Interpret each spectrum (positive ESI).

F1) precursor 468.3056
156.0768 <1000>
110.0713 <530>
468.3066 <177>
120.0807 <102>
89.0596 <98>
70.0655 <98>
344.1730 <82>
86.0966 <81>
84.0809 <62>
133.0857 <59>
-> Best ion formula, uncertain: C24H42N3O6+. This scan alone may not settle the call. RT = 2.9 min

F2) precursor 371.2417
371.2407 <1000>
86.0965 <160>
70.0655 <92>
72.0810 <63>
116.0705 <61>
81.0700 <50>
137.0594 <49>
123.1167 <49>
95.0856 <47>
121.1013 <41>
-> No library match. No formula scored well. Small ions: 86.0965 C5H12N+, 72.0810 C4H10N+, 70.0655 C4H8N+. RT = 2.9 min

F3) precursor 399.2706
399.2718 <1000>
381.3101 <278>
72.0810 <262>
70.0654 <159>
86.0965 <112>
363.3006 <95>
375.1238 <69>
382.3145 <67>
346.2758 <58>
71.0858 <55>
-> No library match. No formula scored well. Small ions: 86.0965 C5H12N+, 72.0810 C4H10N+, 70.0654 C4H8N+. RT = 2.9 min

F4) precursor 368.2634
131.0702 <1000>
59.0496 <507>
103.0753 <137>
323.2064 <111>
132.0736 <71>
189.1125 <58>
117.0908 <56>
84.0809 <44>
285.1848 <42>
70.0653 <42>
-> Likely formula C17H34O7 ([M+NH4]+, ion C17H38NO7+). This scan alone may not settle the call. RT = 2.9 min

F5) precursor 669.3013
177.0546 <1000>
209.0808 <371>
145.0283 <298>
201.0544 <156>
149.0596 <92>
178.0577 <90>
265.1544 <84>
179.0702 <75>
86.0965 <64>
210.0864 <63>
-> Fragments: 209.0808 C11H13O4+, 177.0546 C10H9O3+. Best ion formula, uncertain: C35H45N2O11+. RT = 2.9 min

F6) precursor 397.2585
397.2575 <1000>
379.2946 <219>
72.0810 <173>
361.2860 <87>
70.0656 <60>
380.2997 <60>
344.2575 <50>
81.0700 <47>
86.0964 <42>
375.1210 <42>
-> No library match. No formula scored well. Small ions: 81.0700 C6H9+, 72.0810 C4H10N+, 70.0656 C4H8N+. RT = 2.9 min

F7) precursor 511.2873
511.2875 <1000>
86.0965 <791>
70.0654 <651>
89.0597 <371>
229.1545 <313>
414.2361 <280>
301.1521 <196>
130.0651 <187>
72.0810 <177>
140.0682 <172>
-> Likely formula C26H40N4O5 ([M+Na]+, ion C26H40N4NaO5+). Class: Polypeptides. RT = 2.9 min

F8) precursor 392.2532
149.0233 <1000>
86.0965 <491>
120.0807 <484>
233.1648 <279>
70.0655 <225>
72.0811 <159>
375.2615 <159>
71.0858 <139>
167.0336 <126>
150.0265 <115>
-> [M+H]+ of C21H33N3O4; a weak lead is Leu-Phe-Ile, CCC(C)C(NC(=O)C(Cc1ccccc1)NC(=O)C(N)CC(C)C)C(=O)O or something close to it. This scan alone may not settle the call. RT = 2.9 min.
Possible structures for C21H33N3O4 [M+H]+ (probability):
- Ile-Phe-Ile, CCC(C)C(N)C(=O)NC(Cc1ccccc1)C(=O)NC(C(=O)O)C(C)CC 8%
- Leu-Phe-Ile, CCC(C)C(NC(=O)C(Cc1ccccc1)NC(=O)C(N)CC(C)C)C(=O)O 6%
- Leu-Phe-Leu, CC(C)CC(N)C(=O)NC(Cc1ccccc1)C(=O)NC(CC(C)C)C(=O)O 5%
- Ile-Phe-Leu, CCC(C)C(N)C(=O)NC(Cc1ccccc1)C(=O)NC(CC(C)C)C(=O)O 3%
- something else 78%

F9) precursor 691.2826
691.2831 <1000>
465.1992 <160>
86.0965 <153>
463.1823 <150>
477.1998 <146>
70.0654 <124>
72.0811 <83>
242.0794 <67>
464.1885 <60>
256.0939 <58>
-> Best ion formula, uncertain: C35H44N2NaO11+. Another ion of the same compound would help confirm this. RT = 3.0 min

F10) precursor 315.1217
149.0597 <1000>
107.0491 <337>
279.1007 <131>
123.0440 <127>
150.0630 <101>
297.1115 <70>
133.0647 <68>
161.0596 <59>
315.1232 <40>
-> Likely formula C18H18O5 ([M+H]+, ion C18H19O5+). RT = 3.0 min.
Possible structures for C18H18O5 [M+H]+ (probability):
- 4-Hydroxyenterolactone, O=C1OCC(Cc2cccc(O)c2)C1Cc1ccc(O)c(O)c1 23%
- 4'-Hydroxyenterolactone, O=C1OCC(Cc2ccc(O)c(O)c2)C1Cc1cccc(O)c1 20%
- 5-Hydroxyenterolactone, O=C1OCC(Cc2cccc(O)c2)C1Cc1cc(O)cc(O)c1 6%
- 2'-Hydroxyenterolactone, O=C1OCC(Cc2cccc(O)c2O)C1Cc1cccc(O)c1 5%
- something else 46%

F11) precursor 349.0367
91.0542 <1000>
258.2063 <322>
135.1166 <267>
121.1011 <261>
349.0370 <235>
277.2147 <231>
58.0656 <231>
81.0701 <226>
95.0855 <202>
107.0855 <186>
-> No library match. No formula scored well. Small ions: 135.1166 C10H15+, 121.1011 C9H13+, 91.0542 C7H7+. RT = 3.1 min

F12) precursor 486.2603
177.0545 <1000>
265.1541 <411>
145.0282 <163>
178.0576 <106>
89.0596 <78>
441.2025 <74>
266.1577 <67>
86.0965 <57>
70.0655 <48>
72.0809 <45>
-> Best ion formula, uncertain: C26H36N3O6+. Another ion of the same compound would help confirm this. RT = 3.1 min

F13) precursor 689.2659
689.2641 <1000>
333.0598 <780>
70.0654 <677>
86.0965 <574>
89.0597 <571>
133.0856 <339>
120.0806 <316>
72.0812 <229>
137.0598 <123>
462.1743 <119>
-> Best ion formula, uncertain: C35H42N2NaO11+. Another ion of the same compound would help confirm this. RT = 3.1 min

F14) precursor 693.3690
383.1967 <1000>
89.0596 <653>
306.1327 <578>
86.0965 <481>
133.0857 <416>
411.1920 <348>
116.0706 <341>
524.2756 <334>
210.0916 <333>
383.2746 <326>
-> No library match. No formula scored well. Small ions: 116.0706 C5H10NO2+, 89.0596 C4H9O2+, 86.0965 C5H12N+. RT = 3.1 min

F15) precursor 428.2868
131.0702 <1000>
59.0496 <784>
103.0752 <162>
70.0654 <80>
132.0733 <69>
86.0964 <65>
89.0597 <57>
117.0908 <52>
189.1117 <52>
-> Likely formula C19H38O9 ([M+NH4]+, ion C19H42NO9+). RT = 3.1 min

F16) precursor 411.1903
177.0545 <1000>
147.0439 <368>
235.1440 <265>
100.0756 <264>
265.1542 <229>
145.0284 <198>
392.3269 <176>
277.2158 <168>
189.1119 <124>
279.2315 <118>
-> [M+H]+ of C23H26N2O5; best candidate, uncertain: COc1cc(C=CC(=O)NCCCCNC(=O)C=Cc2ccc(O)cc2)ccc1O. RT = 3.2 min.
Possible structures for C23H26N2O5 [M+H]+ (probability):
- COc1cc(C=CC(=O)NCCCCNC(=O)C=Cc2ccc(O)cc2)ccc1O 69%
- Coumaroyl feruloylputrescine, COc1cc(C=CC(=O)N(CCCCN)C(=O)C=Cc2ccc(O)cc2)ccc1O 4%
- something else 27%

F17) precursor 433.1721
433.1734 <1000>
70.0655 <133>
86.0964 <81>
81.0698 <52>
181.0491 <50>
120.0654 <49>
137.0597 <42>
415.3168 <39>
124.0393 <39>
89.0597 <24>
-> [M+Na]+ of C23H26N2O5; best candidate, uncertain: COc1cc(C=CC(=O)NCCCCNC(=O)C=Cc2ccc(O)cc2)ccc1O. Another ion of the same compound would help confirm this. RT = 3.2 min

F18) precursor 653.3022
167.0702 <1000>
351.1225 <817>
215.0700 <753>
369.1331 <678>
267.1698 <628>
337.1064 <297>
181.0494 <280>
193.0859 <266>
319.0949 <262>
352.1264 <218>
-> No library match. No formula scored well. RT = 3.2 min

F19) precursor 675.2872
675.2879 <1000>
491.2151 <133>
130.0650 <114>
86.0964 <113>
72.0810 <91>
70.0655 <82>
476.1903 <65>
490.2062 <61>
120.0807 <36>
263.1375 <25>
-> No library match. No formula scored well. Small ions: 130.0650 C9H8N+, 86.0964 C5H12N+, 72.0810 C4H10N+. RT = 3.2 min

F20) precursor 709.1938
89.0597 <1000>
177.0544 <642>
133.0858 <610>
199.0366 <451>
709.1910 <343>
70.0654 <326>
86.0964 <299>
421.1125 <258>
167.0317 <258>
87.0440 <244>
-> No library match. No formula scored well. Small ions: 89.0597 C4H9O2+, 86.0964 C5H12N+, 70.0654 C4H8N+. RT = 3.2 min

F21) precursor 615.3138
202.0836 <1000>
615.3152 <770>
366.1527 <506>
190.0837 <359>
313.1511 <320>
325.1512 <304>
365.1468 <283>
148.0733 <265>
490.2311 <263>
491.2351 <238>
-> Fragments: 491.2351 C32H31N2O3+, 202.0836 C10H13NNaO2+, 190.0837 C9H13NNaO2+, 148.0733 C7H11NNaO+. [M+Na]+ of C33H44N4O6; best candidate, uncertain: Urobilinogen, CCC1=C(C)C(Cc2[nH]c(Cc3[nH]c(CC4NC(=O)C(C)=C4CC)c(C)c3CCC(=O)O)c(CCC(=O)O)c2C)NC1=O. RT = 3.2 min.
Possible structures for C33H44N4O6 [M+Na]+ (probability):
- Urobilinogen, CCC1=C(C)C(Cc2[nH]c(Cc3[nH]c(CC4NC(=O)C(C)=C4CC)c(C)c3CCC(=O)O)c(CCC(=O)O)c2C)NC1=O 64%
- CCC1=C(C)C(Cc2[nH]c(Cc3[nH]c(CC4NC(=O)C(CC)=C4C)c(C)c3CCC(=O)O)c(CCC(=O)O)c2C)NC1=O 4%
- something else 32%

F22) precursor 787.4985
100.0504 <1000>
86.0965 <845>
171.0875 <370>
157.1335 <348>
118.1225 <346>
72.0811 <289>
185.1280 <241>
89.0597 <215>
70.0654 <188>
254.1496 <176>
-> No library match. No formula scored well. Small ions: 118.1225 C6H16NO+, 100.0504 C3H6N3O+, 86.0965 C5H12N+. RT = 3.3 min

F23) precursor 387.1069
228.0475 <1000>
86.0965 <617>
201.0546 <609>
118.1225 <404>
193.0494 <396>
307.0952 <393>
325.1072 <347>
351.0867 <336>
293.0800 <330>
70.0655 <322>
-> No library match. No formula scored well. Neutral losses: 2 H2O to 351.0867. Small ions: 118.1225 C6H16NO+, 86.0965 C5H12N+, 70.0655 C4H8N+. RT = 3.3 min

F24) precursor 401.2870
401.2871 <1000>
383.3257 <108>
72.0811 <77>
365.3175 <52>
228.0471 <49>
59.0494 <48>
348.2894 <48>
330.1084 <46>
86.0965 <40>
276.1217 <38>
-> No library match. No formula scored well. Small ions: 86.0965 C5H12N+, 72.0811 C4H10N+, 59.0494 C3H7O+. RT = 3.3 min

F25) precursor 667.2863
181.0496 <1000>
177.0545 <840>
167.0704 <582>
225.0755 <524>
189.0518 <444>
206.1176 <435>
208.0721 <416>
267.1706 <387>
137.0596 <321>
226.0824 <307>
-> Best ion formula, uncertain: C35H43N2O11+. This scan alone may not settle the call. RT = 3.3 min

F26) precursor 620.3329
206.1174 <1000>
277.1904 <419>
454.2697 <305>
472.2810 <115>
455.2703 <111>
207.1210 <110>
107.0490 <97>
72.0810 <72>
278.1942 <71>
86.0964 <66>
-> Best ion formula, uncertain: C35H46N3O7+. This scan alone may not settle the call. RT = 3.3 min

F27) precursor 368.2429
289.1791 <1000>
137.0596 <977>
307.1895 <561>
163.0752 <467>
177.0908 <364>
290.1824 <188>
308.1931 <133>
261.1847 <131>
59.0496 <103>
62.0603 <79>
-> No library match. Ranked ion formulas (unconfirmed): C20H34NO5+, score 0.61. Small ions: 62.0603 C2H8NO+, 59.0496 C3H7O+. RT = 3.3 min

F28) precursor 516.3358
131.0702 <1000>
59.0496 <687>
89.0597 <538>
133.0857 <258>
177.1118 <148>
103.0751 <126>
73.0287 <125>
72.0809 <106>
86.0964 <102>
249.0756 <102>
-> Best ion formula, uncertain: C27H50NO6S+. Another ion of the same compound would help confirm this. RT = 3.3 min

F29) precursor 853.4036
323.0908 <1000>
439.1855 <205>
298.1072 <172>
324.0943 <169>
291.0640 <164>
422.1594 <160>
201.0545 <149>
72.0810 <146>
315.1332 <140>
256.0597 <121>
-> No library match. No formula scored well. Small ions: 72.0810 C4H10N+. RT = 3.3 min

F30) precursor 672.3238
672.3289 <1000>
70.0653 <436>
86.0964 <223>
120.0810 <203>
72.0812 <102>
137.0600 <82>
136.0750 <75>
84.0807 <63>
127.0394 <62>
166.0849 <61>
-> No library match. No formula scored well. Small ions: 120.0810 C8H10N+, 86.0964 C5H12N+, 70.0653 C4H8N+. RT = 3.3 min

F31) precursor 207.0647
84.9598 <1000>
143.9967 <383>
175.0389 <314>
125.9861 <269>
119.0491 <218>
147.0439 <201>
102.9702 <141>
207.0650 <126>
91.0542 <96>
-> Reads as calcium adduct ion (CaC5H15N2O4+). RT = 3.4 min

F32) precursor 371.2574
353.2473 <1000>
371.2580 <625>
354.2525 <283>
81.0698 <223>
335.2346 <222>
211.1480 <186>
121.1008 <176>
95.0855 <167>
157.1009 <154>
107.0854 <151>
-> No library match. No formula scored well. Neutral losses: H2O to 353.2473. Small ions: 121.1008 C9H13+, 95.0855 C7H11+, 81.0698 C6H9+. RT = 3.4 min

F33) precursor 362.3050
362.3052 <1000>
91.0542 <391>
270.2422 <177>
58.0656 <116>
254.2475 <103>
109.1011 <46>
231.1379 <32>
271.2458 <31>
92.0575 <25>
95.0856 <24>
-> Main product ions: 270.2422 C16H32NO2+, 254.2475 C16H32NO+, 109.1011 C8H13+, 95.0856 C7H11+, 91.0542 C7H7+, 58.0656 C3H8N+. Likely C[N+](C)(CCCCCCCCCCCCCC(=O)O)Cc1ccccc1 or a close isomer (C23H40NO2, [M]+). RT = 3.4 min.
Possible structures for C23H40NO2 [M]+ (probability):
- C[N+](C)(CCCCCCCCCCCCCC(=O)O)Cc1ccccc1 74%
- something else 26%

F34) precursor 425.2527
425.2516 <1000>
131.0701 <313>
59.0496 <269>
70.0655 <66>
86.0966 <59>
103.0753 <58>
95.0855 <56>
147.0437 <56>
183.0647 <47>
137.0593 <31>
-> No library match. No formula scored well. Small ions: 86.0966 C5H12N+, 70.0655 C4H8N+, 59.0496 C3H7O+. RT = 3.4 min

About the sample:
Organism or sample type: Mus musculus
Mass spectrometer: Q Exactive
Study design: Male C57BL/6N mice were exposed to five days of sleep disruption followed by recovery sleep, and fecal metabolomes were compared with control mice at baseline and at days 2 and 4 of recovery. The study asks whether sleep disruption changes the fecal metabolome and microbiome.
Sample metadata: strain: C57BL/6N; method: C18 UHPLC, Q Exactive, positive mode; material: feces
Title: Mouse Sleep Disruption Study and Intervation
Keywords: Sleep Disruption
